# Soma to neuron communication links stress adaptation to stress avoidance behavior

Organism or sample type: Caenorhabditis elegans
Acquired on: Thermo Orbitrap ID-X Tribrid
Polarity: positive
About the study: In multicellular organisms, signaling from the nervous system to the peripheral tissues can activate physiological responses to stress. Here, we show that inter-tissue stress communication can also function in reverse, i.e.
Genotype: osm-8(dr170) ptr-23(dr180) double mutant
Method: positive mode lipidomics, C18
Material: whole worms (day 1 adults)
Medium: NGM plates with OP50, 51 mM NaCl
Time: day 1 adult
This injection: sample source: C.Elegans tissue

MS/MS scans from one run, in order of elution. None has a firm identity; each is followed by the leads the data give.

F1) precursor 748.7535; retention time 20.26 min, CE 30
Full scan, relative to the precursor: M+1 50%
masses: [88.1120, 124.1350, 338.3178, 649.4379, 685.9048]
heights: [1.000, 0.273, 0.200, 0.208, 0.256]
annotation: ["C5H14N+", null, null, null, null]
Assignment: Tentative composition C49H98NO3+. A better scan would help confirm this. Estimated probability 0.71.

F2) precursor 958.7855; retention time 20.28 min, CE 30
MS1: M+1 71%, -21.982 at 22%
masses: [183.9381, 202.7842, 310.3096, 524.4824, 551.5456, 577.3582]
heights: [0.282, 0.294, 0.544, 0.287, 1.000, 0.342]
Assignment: The ion is C62H104NO6+. A better scan would help confirm this.

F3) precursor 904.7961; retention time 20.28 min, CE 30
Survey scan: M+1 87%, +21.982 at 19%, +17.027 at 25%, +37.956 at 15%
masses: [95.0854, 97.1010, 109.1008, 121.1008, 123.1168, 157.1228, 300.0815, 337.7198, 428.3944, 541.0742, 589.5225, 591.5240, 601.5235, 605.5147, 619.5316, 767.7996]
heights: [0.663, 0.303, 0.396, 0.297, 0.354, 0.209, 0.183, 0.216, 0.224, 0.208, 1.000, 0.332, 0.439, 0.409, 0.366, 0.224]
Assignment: The ion is C56H106NO7+. A better scan would help confirm this.

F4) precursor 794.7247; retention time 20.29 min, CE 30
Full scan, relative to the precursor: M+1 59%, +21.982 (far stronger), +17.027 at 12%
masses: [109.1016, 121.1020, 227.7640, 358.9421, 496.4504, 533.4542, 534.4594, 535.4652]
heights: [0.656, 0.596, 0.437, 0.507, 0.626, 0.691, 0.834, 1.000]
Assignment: Tentative composition C49H96NO6+. A better scan would help confirm this.

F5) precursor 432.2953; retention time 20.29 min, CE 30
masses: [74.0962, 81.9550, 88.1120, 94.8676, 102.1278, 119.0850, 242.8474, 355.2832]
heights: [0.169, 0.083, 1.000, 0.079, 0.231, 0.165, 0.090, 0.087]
annotation: ["C4H12N+", null, "C5H14N+", null, "C6H16N+", "C9H11+", null, "C21H39O4+ (CH3NO3 lost)"]
Assignment: Tentative composition C22H42NO7+. Estimated probability 0.72. The spectrum may be mixed.
Structure candidates for C22H38O7 [M+NH4]+, most likely first: Ascorbyl palmitate, CCCCCCCCCCCCCCCC(=O)OCC(O)C1OC(=O)C(O)=C1O, p=0.14; other, p=0.86

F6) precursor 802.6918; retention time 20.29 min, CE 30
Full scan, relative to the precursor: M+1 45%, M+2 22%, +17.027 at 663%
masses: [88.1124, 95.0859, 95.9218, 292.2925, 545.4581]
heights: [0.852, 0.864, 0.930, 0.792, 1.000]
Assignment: Tentative composition C50H92NO6+.

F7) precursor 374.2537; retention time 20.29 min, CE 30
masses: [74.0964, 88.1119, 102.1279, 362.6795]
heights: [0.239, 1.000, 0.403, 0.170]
annotation: ["C4H12N+", "C5H14N+", "C6H16N+", null]
Assignment: Tentative composition C19H36NO6+. Estimated probability 0.57. The spectrum may be mixed.

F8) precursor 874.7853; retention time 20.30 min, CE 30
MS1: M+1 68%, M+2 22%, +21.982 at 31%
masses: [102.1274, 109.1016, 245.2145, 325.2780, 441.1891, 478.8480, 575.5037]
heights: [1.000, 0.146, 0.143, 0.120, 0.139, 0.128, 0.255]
annotation: [null, "C8H13+", null, null, null, null, "C37H67O4+"]
Assignment: Tentative composition C55H104NO6+. Class: Glycerolipids. Estimated probability 0.75.

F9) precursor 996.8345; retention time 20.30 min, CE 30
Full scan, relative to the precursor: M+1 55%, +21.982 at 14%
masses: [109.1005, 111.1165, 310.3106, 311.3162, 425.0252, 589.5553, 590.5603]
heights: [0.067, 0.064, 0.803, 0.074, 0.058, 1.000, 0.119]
annotation: ["C8H13+", "C8H15+", "C20H40NO+", null, null, "C39H73O3+", null]
Assignment: [M+H]+ of C59H114NO8P; a weak lead is CCCCCC=CCC=CCCCCCCCC(=O)OC(COCCCCCCCCCCCCCCCCCC)COP(=O)(O)OCCNC(=O)CCCCCCCCCCCCCCCCC or something close to it. Class: Glycerophospholipids. Estimated probability 0.52.
Structure candidates for C59H114NO8P [M+H]+, most likely first: CCCCCC=CCC=CCCCCCCCC(=O)OC(COCCCCCCCCCCCCCCCCCC)COP(=O)(O)OCCNC(=O)CCCCCCCCCCCCCCCCC, p=0.11; CCCCCC=CCC=CCCCCCCCCCC(=O)OC(COCCCCCCCCCCCCCCCC)COP(=O)(O)OCCNC(=O)CCCCCCCCCCCCCCCCC, p=0.04; other, p=0.85

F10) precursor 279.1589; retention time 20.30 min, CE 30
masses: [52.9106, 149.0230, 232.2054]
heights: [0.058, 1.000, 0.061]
annotation: [null, "C8H5O3+", null]
Assignment: Likely formula C16H22O4 ([M+H]+, ion C16H23O4+). Class: Benzene and substituted derivatives. Estimated probability 0.73.
Structure candidates for C16H22O4 [M+H]+, most likely first: Dibutyl phthalate, CCCCOC(=O)c1ccccc1C(=O)OCCCC, p=0.26; Diisobutyl phthalate, CC(C)COC(=O)c1ccccc1C(=O)OCC(C)C, p=0.05; Octyl hydrogen phthalate, CCCCCCCCOC(=O)c1ccccc1C(=O)O, p=0.05; other, p=0.64

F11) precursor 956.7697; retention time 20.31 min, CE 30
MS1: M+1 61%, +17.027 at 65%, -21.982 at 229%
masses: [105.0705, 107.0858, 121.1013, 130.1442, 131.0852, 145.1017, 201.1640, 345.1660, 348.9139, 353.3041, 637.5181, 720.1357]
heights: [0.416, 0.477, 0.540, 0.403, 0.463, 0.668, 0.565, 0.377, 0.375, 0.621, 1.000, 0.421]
annotation: ["C8H9+", "C8H11+", "C9H13+", null, "C10H11+", "C11H13+", "C15H21+", null, null, "C22H41O3+", "C42H69O4+", null]
Assignment: Tentative composition C62H102NO6+.

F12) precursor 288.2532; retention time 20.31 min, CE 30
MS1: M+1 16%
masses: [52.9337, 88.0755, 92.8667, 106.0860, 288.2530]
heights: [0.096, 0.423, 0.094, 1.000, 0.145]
annotation: [null, "C4H10NO+", null, "C4H12NO2+", "C16H34NO3+ (precursor)"]
Assignment: [M+H]+ of C16H33NO3; a weak lead is Lauryl diethanolamide, CCCCCCCCCCCC(=O)N(CCO)CCO or something close to it. Class: Fatty Acyls. Estimated probability 0.67.
Structure candidates for C16H33NO3 [M+H]+, most likely first: Lauryl diethanolamide, CCCCCCCCCCCC(=O)N(CCO)CCO, p=0.32; other, p=0.68

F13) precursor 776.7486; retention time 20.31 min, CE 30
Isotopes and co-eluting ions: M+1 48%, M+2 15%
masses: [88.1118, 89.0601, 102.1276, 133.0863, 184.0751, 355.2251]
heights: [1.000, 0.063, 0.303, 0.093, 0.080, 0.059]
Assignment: Fragments with one fitting formula: 102.1276 C6H16N+, 88.1118 C5H14N+.

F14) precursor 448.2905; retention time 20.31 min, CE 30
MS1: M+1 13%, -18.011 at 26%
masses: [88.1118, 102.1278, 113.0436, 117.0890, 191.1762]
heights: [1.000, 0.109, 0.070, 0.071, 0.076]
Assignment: Fragments with one fitting formula: 102.1278 C6H16N+, 88.1118 C5H14N+.

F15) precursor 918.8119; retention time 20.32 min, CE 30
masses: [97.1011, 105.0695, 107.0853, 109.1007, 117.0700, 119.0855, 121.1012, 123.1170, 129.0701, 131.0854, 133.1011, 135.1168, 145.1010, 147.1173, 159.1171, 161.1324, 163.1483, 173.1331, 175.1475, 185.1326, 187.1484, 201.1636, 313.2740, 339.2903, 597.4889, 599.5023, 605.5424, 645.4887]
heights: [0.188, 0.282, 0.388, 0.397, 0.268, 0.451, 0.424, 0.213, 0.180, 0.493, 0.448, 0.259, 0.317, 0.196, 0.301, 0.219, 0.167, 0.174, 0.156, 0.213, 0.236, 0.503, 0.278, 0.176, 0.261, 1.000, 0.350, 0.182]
annotation: ["C7H13+", "C8H9+", "C8H11+", "C8H13+", "C9H9+", "C9H11+", "C9H13+", "C9H15+", "C10H9+", "C10H11+", "C10H13+", "C10H15+", "C11H13+", "C11H15+", "C12H15+", "C12H17+", "C12H19+", "C13H17+", "C13H19+", "C14H17+", "C14H19+", "C15H21+", "C19H37O3+", null, null, null, null, null]
Assignment: The ion is C57H108NO7+. A better scan would help confirm this. Estimated probability 0.96. The spectrum may be mixed.
